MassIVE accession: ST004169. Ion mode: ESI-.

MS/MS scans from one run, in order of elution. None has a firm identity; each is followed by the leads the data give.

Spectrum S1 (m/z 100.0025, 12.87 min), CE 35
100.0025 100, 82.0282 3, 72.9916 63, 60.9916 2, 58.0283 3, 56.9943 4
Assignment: Neutral losses: HCN to 72.9916. Small ions: 72.9916 C2HO3-. Tentative formulas, best first: C3H2NO3- 0.52. The first would be C3H3NO3 as [M-H]-.

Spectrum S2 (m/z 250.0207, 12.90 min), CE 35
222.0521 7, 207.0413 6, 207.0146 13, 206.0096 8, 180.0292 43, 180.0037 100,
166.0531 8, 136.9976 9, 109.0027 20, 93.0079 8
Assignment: Neutral losses: HNCO to 207.0146, C2H8NO4P to 109.0027.

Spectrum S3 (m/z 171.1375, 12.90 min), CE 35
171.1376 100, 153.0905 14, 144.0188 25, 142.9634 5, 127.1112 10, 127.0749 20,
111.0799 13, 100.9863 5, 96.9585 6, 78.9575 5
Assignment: Unassigned. The spectrum may be mixed.

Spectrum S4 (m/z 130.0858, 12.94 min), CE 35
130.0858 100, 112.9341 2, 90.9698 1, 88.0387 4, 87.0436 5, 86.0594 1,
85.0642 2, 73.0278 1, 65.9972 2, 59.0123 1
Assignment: Neutral losses: C3H6 to 88.0387, CH3NO to 85.0642. Tentative formulas, best first: C6H12NO2- 0.69. If C6H12NO2-: fragment formulas: 88.0387 C3H6NO2-, 87.0436 C4H7O2-, 86.0594 C4H8NO-, 85.0642 C5H9O-, 73.0278 C3H5O2-, 59.0123 C2H3O2-.

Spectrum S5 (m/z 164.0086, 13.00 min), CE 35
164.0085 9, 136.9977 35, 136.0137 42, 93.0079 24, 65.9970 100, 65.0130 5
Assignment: Reads as magnesium adduct ion (MgC5H4N2O3-).

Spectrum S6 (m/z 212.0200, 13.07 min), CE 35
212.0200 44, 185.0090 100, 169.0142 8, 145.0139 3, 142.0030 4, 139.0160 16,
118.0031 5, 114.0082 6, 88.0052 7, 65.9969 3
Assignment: Neutral losses: HCN to 185.0090. Tentative formulas, best first: C8H6NO6- 0.94. The first would be C8H7NO6 as [M-H]-. If C8H6NO6-: assigned ions: 185.0090 C7H5O6-, 169.0142 C7H5O5-, 88.0052 C2H2NO3-.

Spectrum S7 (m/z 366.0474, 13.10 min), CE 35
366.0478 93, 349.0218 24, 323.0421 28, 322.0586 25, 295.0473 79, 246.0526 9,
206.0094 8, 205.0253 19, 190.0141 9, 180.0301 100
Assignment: Neutral losses: NH3 to 349.0218, HNCO to 323.0421, CO2 to 322.0586. Tentative formulas, best first: C15H13ClN3O6- 0.14.

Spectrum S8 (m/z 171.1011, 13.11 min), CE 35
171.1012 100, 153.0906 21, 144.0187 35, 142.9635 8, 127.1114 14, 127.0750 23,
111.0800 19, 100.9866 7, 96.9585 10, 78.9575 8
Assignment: Ion formula probably C9H15O3-. This spectrum alone may not be enough to confirm it. The spectrum may be mixed.

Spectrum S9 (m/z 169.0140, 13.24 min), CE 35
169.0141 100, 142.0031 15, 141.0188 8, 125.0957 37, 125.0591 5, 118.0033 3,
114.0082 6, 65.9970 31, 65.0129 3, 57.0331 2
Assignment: Reads as magnesium adduct ion (MgC7H3N3O-).

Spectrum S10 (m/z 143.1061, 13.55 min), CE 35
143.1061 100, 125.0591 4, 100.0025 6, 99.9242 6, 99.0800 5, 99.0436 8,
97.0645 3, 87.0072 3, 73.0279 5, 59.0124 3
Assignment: Neutral losses: C2H6O to 97.0645. Small ions: 73.0279 C3H5O2-, 59.0124 C2H3O2-.

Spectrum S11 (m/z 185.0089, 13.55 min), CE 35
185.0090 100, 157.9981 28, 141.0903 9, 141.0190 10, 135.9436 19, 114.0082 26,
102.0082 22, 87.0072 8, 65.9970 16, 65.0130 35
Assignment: Neutral losses: HCN to 157.9981, CO2 to 141.0190. Small ions: 87.0072 C3H3O3-.

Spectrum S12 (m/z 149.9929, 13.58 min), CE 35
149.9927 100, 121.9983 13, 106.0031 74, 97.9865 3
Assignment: Neutral losses: CO to 121.9983, CO2 to 106.0031.

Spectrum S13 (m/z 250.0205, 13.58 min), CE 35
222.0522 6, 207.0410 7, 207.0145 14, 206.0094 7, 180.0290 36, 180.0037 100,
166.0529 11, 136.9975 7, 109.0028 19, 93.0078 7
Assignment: Neutral losses: HNCO to 207.0145, C2H8NO4P to 109.0028.

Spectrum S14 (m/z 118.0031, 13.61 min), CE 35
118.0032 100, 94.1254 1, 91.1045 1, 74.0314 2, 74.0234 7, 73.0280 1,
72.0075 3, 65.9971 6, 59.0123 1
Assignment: Unassigned.

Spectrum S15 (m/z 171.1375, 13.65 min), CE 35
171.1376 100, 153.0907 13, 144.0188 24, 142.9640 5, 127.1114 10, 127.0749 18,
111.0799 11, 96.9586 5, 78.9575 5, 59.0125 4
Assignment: Small ions: 59.0125 C2H3O2-. The spectrum may be mixed.

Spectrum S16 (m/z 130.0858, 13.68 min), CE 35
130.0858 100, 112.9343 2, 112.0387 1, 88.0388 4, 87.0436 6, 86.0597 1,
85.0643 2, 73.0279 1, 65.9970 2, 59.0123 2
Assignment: Neutral losses: C3H6 to 88.0388, CH3NO to 85.0643. Tentative formulas, best first: C6H12NO2- 0.69. If C6H12NO2-: assigned ions: 88.0388 C3H6NO2-, 87.0436 C4H7O2-, 86.0597 C4H8NO-, 85.0643 C5H9O-, 73.0279 C3H5O2-, 59.0123 C2H3O2-.

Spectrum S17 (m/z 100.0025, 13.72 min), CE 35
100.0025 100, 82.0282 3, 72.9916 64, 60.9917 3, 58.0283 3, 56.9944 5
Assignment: Neutral losses: HCN to 72.9916. Tentative formulas, best first: C3H2NO3- 0.69. The first would be C3H3NO3 as [M-H]-. If C3H2NO3-: main product ions: 72.9916 C2HO3-, 60.9917 CHO3-.

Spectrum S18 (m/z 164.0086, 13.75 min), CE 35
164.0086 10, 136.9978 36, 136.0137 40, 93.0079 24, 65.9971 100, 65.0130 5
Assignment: Reads as magnesium adduct ion (MgC5H4N2O3-).

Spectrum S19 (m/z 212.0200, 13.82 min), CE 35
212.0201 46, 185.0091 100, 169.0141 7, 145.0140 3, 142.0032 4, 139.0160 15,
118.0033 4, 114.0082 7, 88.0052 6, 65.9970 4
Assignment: Neutral losses: HCN to 185.0091. Tentative formulas, best first: C8H6NO6- 0.96. The first would be C8H7NO6 as [M-H]-. If C8H6NO6-: assigned ions: 185.0091 C7H5O6-, 169.0141 C7H5O5-, 88.0052 C2H2NO3-.

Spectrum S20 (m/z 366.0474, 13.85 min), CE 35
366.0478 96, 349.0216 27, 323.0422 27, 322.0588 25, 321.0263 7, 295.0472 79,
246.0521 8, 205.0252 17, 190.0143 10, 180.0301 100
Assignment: Neutral losses: NH3 to 349.0216, HNCO to 323.0422, CO2 to 322.0588. Tentative formulas, best first: C15H13ClN3O6- 0.18.

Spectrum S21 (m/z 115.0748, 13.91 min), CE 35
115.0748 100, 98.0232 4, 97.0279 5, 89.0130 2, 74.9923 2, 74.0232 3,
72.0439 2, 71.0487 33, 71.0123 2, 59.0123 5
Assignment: Neutral losses: C4H8 to 59.0123. Small ions: 72.0439 C3H6NO-, 71.0123 C3H3O2-, 59.0123 C2H3O2-. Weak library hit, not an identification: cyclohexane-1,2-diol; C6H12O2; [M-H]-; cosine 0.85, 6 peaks.

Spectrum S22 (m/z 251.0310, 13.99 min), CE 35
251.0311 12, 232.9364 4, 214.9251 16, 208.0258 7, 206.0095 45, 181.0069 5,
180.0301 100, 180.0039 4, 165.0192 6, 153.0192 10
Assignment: Neutral losses: CH3NO to 206.0095. Tentative formulas, best first: C10H7N2O6- 0.77. If C10H7N2O6-: assigned ions: 208.0258 C9H6NO5-, 180.0301 C8H6NO4-, 165.0192 C8H5O4-, 153.0192 C7H5O4-.

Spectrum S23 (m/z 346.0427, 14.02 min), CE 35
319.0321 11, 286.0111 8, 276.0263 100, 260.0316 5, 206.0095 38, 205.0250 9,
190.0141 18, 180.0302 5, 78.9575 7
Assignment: Neutral losses: HCN to 319.0321. Tentative formulas, best first: C12H13ClN3O7- 0.08.

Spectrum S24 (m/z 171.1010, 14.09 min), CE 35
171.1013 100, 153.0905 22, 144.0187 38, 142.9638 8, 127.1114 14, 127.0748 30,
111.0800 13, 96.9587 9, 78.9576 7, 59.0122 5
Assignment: Neutral losses: H2O to 153.0905, CO2 to 127.1114, C2H4O2 to 111.0800. Small ions: 59.0122 C2H3O2-. The spectrum may be mixed.

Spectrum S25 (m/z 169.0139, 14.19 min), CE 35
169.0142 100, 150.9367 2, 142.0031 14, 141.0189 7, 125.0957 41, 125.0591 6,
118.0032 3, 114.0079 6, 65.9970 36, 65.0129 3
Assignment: Reads as magnesium adduct ion (MgC7H3N3O-).

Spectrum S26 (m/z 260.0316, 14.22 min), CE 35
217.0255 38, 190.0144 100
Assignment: Neutral losses: HNCO to 217.0255. Tentative formulas, best first: C9H11NO6P- 0.69. The first would be C9H12NO6P as [M-H]-.

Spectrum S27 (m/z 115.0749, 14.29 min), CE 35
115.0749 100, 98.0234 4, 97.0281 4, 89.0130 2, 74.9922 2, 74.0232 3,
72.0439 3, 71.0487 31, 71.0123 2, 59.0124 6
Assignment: Neutral losses: C4H8 to 59.0124. Tentative formulas, best first: C6H11O2- 0.56. The first would be C6H12O2 as [M-H]-. If C6H11O2-: fragments: 71.0487 C4H7O-, 71.0123 C3H3O2-, 59.0124 C2H3O2-. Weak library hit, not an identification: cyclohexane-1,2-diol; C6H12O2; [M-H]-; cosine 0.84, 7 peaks.

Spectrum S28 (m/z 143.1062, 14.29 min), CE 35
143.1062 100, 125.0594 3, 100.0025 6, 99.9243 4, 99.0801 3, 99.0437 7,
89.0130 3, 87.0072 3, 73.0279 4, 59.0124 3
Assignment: Small ions: 73.0279 C3H5O2-, 59.0124 C2H3O2-.

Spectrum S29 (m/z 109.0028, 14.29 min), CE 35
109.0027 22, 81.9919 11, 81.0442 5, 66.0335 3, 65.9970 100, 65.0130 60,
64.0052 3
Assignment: Neutral losses: HCN to 81.9919, HNCO to 65.9970, CO2 to 65.0130.

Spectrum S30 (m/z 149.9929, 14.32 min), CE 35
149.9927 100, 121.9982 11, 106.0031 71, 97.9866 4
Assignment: Neutral losses: CO to 121.9982, CO2 to 106.0031.

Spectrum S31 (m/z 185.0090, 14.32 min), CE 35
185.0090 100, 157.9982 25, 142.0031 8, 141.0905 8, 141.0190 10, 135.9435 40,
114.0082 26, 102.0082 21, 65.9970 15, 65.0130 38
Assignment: Neutral losses: HCN to 157.9982. The spectrum may be mixed.

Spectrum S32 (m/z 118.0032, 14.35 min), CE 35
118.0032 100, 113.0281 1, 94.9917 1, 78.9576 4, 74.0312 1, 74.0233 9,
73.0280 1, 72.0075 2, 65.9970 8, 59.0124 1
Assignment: Not annotated.

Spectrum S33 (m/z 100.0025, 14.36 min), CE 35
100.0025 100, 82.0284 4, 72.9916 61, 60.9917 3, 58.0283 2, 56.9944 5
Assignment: Neutral losses: HCN to 72.9916. Tentative formulas, best first: C3H2NO3- 0.69. The first would be C3H3NO3 as [M-H]-. If C3H2NO3-: assigned ions: 72.9916 C2HO3-, 60.9917 CHO3-.

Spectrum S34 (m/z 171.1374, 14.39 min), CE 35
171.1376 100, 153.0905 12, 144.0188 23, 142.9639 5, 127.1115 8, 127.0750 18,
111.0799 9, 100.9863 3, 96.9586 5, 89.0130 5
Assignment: Not annotated. The spectrum may be mixed.
